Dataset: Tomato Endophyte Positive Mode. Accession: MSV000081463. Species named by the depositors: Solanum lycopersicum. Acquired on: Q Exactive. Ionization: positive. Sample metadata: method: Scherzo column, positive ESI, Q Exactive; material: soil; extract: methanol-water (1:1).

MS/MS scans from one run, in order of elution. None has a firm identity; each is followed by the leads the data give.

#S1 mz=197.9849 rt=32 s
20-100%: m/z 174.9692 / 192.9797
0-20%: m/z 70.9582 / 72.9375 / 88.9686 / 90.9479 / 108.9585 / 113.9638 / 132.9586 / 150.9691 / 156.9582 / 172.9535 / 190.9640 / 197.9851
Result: Likely inorganic or metal-containing ion.

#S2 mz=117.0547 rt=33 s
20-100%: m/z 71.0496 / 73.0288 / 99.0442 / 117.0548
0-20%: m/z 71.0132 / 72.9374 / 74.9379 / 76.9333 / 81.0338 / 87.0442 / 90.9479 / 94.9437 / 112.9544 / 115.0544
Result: Likely formula C5H8O3 ([M+H]+, ion C5H9O3+).
Fragment ions: 71.0132 C3H3O2+ (loss of C2H6O) | 71.0496 C4H7O+ (loss of CH2O2) | 73.0288 C3H5O2+ (loss of C2H4O) | 81.0338 C5H5O+ (loss of 2 H2O) | 99.0442 C5H7O2+ (loss of H2O) | 117.0548 C5H9O3+ precursor

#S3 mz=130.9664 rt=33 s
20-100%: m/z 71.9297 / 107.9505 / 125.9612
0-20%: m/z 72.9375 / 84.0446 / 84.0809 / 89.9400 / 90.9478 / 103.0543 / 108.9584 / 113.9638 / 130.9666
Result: Likely inorganic or metal-containing ion.

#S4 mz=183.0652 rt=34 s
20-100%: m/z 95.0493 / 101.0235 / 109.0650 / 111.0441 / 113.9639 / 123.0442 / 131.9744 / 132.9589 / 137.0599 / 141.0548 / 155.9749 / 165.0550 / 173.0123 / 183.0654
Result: The ion is C9H11O4+.
Fragment ions: 95.0493 C6H7O+ (loss of C3H4O3) | 101.0235 C4H5O3+ (loss of C5H6O) | 109.0650 C7H9O+ (loss of C2H2O3) | 111.0441 C6H7O2+ (loss of C3H4O2) | 123.0442 C7H7O2+ (loss of C2H4O2) | 137.0599 C8H9O2+ (loss of CH2O2) | 141.0548 C7H9O3+ (loss of C2H2O) | 165.0550 C9H9O3+ (loss of H2O) | 183.0654 C9H11O4+ precursor

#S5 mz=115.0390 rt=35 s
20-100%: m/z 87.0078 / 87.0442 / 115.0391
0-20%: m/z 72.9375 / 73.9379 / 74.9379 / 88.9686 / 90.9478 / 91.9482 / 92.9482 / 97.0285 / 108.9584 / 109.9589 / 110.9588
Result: Likely formula C5H6O3 ([M+H]+, ion C5H7O3+).
Fragment ions: 87.0078 C3H3O3+ (loss of C2H4) | 87.0442 C4H7O2+ (loss of CO) | 97.0285 C5H5O2+ (loss of H2O) | 115.0391 C5H7O3+ precursor
Ranked candidates for C5H6O3 [M+H]+: 12% 4-hydroxy-2,3-dihydropyran-6-one, O=C1C=C(O)CCO1 | 6% 2,3-dihydro-1,4-dioxepin-5-one, O=C1C=COCCO1 | 5% CC1=C(O)C(=O)CO1 | 77% not listed

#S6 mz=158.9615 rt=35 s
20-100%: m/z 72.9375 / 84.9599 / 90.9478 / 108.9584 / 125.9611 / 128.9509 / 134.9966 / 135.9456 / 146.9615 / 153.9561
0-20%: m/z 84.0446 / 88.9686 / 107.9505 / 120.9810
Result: Likely inorganic or metal-containing ion.

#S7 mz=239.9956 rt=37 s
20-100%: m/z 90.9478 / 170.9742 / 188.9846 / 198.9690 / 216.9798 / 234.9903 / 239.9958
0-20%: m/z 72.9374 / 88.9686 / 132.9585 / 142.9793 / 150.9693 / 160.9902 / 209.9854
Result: Likely inorganic or metal-containing ion.

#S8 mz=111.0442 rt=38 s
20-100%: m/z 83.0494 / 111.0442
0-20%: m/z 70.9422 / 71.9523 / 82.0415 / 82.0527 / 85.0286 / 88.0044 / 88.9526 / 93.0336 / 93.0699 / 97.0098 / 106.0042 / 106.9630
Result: Likely formula C6H6O2 ([M+H]+, ion C6H7O2+).
Fragment ions: 83.0494 C5H7O+ (loss of CO) | 93.0336 C6H5O+ (loss of H2O) | 111.0442 C6H7O2+ precursor
Ranked candidates for C6H6O2 [M+H]+: 9% Hydroquinone, Oc1ccc(O)cc1 | 6% Resorcinol, Oc1cccc(O)c1 | 6% Catechol, Oc1ccccc1O | 4% 5-Methylfurfural, Cc1ccc(C=O)o1 | 75% not listed

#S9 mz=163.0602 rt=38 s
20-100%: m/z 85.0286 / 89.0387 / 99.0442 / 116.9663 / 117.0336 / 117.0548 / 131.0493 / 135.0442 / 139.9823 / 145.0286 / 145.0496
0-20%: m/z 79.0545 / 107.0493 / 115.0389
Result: Tentative composition C6H11O5+. Some main peaks are unassigned, so the spectrum may be mixed.

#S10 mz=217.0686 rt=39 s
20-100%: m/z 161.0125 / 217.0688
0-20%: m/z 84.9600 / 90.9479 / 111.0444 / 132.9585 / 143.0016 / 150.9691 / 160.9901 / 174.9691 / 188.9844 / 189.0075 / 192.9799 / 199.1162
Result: No formula scored well. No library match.

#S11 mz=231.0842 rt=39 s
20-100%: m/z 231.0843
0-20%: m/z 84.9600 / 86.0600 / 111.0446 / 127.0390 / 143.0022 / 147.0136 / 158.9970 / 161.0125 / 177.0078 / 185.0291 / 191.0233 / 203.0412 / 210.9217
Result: Likely inorganic or metal-containing ion. A better scan would help confirm this.

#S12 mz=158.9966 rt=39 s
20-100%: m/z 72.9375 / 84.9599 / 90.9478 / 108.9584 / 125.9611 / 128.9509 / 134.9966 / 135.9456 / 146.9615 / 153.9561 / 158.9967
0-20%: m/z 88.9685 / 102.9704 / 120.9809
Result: Likely inorganic or metal-containing ion.

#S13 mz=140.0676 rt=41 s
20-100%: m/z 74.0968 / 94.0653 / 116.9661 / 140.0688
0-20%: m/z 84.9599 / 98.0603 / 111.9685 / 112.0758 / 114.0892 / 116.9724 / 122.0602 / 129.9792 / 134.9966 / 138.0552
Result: Likely inorganic or metal-containing ion. A better scan would help confirm this.

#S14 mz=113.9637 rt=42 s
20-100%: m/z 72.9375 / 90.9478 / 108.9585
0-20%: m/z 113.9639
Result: Reads as iron adduct ion (FeC2H4NO+).

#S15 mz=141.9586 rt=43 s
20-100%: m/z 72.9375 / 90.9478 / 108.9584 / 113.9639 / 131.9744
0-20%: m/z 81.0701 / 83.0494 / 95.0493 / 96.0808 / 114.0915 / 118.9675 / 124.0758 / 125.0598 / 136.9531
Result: Likely inorganic or metal-containing ion.
